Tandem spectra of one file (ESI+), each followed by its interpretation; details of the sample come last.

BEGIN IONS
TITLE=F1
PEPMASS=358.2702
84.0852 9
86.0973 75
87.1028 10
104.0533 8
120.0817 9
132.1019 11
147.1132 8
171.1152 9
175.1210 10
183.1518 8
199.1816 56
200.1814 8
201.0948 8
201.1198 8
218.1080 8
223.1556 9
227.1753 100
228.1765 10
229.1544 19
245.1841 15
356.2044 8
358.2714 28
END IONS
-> Likely formula C18H35N3O4 ([M+H]+, ion C18H36N3O4+). A better scan would help confirm this. (p = 0.92). Eluted at 188 s.
Ranked candidates for C18H35N3O4 [M+H]+: Leu-leu-leu, CC(C)CC(N)C(=O)NC(CC(C)C)C(=O)NC(CC(C)C)C(=O)O: 0.06 | Ile-Ile-Ile, CCC(C)C(N)C(=O)NC(C(=O)NC(C(=O)O)C(C)CC)C(C)CC: 0.04 | other: 0.90

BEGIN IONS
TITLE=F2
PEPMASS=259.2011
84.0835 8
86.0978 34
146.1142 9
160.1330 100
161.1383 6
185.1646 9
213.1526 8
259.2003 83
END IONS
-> Likely formula C13H26N2O3 ([M+H]+, ion C13H27N2O3+). Likely class: Carboxylic acids and derivatives. A better scan would help confirm this. (p = 0.86). Eluted at 195 s.
Ranked candidates for C13H26N2O3 [M+H]+: Leu-leu-ome, COC(=O)C(CC(C)C)NC(=O)C(N)CC(C)C: 0.14 | CCC(C)C(NC(=O)C(N)CC(C)C)C(=O)OC (in silico): 0.04 | methyl 2-(3-isopentylureido)-3-methylpentanoate, CCC(C)C(NC(=O)NCCC(C)C)C(=O)OC: 0.03 | other: 0.79

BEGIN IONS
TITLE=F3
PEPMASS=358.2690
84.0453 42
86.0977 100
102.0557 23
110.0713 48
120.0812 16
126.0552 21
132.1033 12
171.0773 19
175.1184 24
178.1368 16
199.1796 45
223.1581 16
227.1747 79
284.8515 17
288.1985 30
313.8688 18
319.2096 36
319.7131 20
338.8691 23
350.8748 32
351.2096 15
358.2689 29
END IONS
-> The ion is C18H36N3O4+. A better scan would help confirm this. Eluted at 194 s.

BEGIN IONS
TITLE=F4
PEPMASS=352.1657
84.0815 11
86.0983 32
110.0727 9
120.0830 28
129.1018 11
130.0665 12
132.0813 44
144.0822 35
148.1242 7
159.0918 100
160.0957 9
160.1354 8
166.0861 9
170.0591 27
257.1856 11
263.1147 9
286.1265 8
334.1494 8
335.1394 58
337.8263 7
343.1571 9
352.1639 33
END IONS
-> Likely formula C20H21N3O3 ([M+H]+, ion C20H22N3O3+). A better scan would help confirm this. (p = 0.75). Eluted at 194 s.

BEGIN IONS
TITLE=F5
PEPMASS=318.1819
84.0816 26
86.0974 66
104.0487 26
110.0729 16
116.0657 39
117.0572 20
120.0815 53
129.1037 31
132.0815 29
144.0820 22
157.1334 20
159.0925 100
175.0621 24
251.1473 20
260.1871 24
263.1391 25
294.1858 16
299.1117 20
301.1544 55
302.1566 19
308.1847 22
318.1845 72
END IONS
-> Fragments with one fitting formula: 132.0815 C9H10N+, 120.0815 C8H10N+. Eluted at 185 s.

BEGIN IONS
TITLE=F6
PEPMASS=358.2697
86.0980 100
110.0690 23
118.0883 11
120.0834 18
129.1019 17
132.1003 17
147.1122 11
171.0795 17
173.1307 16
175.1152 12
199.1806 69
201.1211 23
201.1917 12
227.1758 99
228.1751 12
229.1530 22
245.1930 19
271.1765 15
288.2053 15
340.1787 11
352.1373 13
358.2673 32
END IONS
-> The ion is C18H36N3O4+. A better scan would help confirm this. Eluted at 190 s.

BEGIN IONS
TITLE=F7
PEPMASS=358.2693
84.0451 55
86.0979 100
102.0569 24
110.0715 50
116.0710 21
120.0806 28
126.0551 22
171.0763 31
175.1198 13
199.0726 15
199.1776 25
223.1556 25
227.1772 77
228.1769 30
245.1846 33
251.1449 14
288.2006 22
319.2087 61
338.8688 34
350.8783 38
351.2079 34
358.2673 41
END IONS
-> The ion is C18H36N3O4+. A better scan would help confirm this. Eluted at 195 s.

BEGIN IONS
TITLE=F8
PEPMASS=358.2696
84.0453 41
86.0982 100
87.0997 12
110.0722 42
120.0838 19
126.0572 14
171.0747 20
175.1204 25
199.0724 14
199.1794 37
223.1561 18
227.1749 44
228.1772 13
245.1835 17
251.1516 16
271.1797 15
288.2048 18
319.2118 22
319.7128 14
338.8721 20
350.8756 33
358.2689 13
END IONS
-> The ion is C18H36N3O4+. A better scan would help confirm this. Some main peaks are unassigned, so the spectrum may be mixed. Eluted at 193 s.

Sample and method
Organism: Mus musculus
Instrument: maXis
Preparation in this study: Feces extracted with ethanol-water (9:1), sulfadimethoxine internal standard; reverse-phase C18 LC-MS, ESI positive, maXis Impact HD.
This injection: time: 11 months; material: feces; method: reverse phase C18, ESI positive, maXis Impact HD; treatment: high-fat diet; health: SI, NASH, obese; strain: C57Bl/6; antibiotics: none; extract: ethanol-water (9:1)
Study: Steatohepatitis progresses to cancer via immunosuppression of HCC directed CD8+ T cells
